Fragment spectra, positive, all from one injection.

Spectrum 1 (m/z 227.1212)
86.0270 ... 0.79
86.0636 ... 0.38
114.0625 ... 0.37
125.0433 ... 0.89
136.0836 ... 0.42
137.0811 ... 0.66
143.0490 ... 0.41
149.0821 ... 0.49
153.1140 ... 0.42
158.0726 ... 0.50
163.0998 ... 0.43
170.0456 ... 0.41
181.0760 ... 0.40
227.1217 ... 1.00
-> Formula: undetermined. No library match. Retention 131 s.

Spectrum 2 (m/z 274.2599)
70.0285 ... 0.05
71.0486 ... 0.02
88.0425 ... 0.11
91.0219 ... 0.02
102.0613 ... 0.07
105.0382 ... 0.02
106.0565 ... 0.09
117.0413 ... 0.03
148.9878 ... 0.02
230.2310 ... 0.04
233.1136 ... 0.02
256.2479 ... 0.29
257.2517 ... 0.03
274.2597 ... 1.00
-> Neutral losses: H2O to 256.2479. Low-mass fragments fit 70.0285 C3H4NO+. Formula: undetermined. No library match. Retention 253 s.

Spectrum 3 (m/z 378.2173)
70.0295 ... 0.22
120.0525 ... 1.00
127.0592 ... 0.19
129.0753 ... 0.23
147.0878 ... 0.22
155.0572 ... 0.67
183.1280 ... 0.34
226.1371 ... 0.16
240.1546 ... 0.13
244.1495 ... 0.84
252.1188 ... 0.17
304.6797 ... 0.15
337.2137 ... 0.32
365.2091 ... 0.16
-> Formula: undetermined. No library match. Retention 162 s.

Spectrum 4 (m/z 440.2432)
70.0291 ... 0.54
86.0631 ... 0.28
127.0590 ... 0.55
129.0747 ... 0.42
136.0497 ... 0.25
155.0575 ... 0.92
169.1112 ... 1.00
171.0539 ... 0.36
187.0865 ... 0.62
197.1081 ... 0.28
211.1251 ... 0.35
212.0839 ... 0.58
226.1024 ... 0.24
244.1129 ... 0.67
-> Low-mass fragments fit 70.0291 C3H4NO+. Formula: undetermined. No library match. Retention 122 s.

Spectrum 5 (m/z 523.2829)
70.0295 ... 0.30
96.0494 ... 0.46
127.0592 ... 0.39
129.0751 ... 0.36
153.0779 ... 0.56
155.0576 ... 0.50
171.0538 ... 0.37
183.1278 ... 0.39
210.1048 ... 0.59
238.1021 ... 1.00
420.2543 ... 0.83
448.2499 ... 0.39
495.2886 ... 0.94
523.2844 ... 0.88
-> Neutral losses: C2H5NO2 to 448.2499. Formula: undetermined. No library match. Retention 138 s.

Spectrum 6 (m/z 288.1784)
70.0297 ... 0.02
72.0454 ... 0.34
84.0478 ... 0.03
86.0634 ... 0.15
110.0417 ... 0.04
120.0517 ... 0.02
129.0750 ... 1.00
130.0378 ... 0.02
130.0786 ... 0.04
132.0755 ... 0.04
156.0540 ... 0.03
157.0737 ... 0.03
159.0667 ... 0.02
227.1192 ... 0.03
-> Reads as magnesium adduct ion (MgC13H28O5+). Confidence 0.64. Retention 125 s.

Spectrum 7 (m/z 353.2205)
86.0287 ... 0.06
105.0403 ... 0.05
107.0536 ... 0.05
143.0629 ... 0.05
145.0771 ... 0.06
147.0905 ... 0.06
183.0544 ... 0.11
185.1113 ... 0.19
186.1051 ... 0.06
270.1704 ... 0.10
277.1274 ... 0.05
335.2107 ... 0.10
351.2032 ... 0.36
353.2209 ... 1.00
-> Formula: undetermined. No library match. Retention 247 s.

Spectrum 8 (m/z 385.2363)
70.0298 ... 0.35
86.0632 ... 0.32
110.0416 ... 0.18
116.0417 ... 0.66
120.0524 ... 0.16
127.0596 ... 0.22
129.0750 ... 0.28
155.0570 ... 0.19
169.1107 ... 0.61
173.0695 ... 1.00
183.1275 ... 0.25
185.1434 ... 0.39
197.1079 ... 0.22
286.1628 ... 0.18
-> Formula: undetermined. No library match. Retention 131 s.

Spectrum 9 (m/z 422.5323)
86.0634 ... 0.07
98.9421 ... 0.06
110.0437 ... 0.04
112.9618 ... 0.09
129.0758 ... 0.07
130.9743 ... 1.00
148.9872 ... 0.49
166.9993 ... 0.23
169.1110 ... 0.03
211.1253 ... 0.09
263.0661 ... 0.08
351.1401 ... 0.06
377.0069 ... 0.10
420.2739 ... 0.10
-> Likely inorganic or metal-containing ion. Confidence 0.80. Retention 259 s.

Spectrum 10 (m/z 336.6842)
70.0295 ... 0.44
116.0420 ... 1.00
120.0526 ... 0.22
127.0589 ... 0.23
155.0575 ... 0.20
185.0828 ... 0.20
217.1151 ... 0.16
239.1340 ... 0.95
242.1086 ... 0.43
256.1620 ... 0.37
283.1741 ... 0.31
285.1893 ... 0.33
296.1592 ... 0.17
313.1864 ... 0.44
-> Formula: undetermined. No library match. Retention 160 s.

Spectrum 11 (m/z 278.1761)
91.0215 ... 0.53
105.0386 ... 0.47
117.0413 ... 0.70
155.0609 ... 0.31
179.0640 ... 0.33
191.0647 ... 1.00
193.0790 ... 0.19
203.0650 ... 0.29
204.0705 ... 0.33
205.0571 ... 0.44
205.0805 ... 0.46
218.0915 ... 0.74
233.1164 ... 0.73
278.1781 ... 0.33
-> Formula: undetermined. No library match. Retention 232 s.

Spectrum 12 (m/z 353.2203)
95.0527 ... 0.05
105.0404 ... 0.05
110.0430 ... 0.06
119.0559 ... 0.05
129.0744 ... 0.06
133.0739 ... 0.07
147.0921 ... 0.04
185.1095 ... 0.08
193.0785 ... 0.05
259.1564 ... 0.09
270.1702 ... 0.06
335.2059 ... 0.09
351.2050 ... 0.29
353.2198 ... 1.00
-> Low-mass fragments fit 147.0921 C9H11N2+. Formula: undetermined. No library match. Retention 246 s.

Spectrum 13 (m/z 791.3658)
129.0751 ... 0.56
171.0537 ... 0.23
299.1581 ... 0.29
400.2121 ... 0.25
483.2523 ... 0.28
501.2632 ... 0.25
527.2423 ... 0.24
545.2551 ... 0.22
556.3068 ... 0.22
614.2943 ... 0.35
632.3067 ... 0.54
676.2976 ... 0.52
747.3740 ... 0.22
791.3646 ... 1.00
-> Neutral losses: CO2 to 747.3740. Formula: undetermined. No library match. Retention 140 s.

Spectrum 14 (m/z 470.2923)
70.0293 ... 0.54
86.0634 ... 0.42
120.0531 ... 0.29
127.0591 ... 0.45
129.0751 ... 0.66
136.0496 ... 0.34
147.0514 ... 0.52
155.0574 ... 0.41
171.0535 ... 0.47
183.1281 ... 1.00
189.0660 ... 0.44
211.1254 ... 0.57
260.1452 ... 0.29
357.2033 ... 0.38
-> Formula: undetermined. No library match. Retention 146 s.

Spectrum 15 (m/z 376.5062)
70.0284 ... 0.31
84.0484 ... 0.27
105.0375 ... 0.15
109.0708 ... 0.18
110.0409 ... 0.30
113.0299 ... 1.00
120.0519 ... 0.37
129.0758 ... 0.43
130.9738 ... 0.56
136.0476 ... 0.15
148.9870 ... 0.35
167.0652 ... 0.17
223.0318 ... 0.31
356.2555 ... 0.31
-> Likely inorganic or metal-containing ion. A better scan would help confirm this. Confidence 0.73. Retention 249 s.

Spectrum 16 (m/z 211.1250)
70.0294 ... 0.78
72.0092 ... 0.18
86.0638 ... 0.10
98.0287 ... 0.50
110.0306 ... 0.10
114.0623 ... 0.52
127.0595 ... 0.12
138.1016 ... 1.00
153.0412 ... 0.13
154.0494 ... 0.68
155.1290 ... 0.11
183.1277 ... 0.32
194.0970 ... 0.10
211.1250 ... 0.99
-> Neutral losses: NH3 to 194.0970. Formula: undetermined. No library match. Retention 164 s.

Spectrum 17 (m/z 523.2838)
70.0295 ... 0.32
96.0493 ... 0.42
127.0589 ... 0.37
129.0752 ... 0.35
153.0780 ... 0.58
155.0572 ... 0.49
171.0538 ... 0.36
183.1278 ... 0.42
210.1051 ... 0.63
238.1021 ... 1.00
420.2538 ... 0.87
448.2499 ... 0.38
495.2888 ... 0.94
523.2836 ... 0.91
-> Neutral losses: CO to 495.2888, C2H5NO2 to 448.2499. Formula: undetermined. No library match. Retention 139 s.

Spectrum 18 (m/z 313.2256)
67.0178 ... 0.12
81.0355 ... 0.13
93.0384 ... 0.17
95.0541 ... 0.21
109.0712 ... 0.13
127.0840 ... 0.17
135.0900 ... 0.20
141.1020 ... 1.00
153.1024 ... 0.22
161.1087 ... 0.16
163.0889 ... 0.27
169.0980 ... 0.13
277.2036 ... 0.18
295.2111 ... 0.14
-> Neutral losses: 2 H2O to 277.2036. Low-mass fragments fit 153.1024 C8H13N2O+, 141.1020 C7H13N2O+, 67.0178 C4H3O+. Formula: undetermined. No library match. Retention 247 s.

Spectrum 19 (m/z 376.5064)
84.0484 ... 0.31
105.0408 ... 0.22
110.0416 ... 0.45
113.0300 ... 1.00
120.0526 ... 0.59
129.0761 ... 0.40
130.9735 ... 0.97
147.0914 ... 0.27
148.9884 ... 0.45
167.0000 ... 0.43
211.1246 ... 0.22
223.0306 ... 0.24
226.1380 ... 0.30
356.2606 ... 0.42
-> Likely inorganic or metal-containing ion. A better scan would help confirm this. Confidence 0.70. Retention 251 s.

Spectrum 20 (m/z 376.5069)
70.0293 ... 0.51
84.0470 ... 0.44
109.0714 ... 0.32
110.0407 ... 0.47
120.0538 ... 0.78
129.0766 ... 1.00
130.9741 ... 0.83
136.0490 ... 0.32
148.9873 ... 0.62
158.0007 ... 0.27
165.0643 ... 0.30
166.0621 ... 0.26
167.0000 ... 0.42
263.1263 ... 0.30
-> Likely inorganic or metal-containing ion. A better scan would help confirm this. Confidence 0.78. Retention 254 s.

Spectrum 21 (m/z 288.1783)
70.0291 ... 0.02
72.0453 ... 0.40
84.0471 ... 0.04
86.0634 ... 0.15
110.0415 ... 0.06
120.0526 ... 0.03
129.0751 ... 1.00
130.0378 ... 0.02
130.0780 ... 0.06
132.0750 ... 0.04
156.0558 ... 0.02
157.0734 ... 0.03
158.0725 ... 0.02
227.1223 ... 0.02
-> Reads as magnesium adduct ion (MgC13H28O5+). Confidence 0.64. Retention 126 s.

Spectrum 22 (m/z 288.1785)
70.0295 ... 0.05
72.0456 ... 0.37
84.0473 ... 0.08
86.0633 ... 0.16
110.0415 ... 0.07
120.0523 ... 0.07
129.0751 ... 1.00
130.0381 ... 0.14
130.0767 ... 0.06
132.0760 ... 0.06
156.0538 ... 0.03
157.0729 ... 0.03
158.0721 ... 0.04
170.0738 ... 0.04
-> Reads as magnesium adduct ion (MgC13H28O5+). Confidence 0.64. Retention 131 s.

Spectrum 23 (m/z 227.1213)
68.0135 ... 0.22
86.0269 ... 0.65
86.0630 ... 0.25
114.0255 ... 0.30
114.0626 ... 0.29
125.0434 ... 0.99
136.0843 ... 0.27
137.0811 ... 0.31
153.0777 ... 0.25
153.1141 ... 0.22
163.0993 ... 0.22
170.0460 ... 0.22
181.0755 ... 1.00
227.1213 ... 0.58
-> Low-mass fragments fit 68.0135 C3H2NO+. Formula: undetermined. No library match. Retention 134 s.

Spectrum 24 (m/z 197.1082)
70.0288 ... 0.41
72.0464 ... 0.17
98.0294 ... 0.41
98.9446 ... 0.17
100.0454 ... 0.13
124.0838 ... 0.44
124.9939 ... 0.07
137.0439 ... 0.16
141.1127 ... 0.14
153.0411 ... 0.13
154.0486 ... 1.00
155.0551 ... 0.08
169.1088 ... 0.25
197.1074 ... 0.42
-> Formula: undetermined. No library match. Retention 238 s.

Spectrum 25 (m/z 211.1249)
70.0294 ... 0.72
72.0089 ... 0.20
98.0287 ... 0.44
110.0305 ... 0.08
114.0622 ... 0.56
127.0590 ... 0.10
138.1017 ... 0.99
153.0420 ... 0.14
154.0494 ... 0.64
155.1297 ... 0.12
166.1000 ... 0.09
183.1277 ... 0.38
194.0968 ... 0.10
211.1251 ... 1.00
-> Neutral losses: NH3 to 194.0968. Formula: undetermined. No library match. Retention 163 s.

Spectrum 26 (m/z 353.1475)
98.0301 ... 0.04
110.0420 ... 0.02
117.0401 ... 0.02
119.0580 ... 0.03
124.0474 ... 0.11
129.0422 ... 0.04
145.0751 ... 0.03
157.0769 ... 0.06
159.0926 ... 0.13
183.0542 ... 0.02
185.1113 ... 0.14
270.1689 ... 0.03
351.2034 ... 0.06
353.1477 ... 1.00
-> Best ion formula, uncertain: C18H22N2NaO4+. A better scan would help confirm this. Confidence 0.70. Retention 250 s.

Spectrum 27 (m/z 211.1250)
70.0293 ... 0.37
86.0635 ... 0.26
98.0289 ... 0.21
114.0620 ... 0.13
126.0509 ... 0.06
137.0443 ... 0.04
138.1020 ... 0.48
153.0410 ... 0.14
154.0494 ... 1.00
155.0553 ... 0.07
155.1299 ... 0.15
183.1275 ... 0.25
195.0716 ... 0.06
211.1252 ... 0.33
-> Formula: undetermined. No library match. Retention 159 s.

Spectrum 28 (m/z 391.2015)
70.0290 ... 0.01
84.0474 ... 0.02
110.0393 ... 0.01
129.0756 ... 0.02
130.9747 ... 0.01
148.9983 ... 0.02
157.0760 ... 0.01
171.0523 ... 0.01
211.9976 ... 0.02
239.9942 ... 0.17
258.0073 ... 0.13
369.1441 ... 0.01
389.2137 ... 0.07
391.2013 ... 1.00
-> Low-mass fragments fit 157.0760 C10H9N2+, 70.0290 C3H4NO+. Formula: undetermined. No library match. Retention 255 s.

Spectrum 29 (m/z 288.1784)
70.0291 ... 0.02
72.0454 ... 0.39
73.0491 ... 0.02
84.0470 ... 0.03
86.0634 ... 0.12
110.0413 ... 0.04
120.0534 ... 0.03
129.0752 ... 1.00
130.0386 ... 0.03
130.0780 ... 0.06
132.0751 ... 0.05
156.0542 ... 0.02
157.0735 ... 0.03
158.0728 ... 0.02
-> Reads as magnesium adduct ion (MgC13H28O5+). Confidence 0.64. Retention 128 s.

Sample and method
Species named by the depositors: Skin microbe isolates
MS platform: impact HD
Preparation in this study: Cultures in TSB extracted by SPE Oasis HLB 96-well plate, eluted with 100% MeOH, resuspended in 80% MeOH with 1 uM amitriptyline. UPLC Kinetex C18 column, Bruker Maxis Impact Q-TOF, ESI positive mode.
This injection: material: culture extract of skin isolate; setting: human skin isolate; extract: SPE HLB, 100% MeOH elution; medium: TSB
Title: Human Skin Microbiome Isolates
Accession: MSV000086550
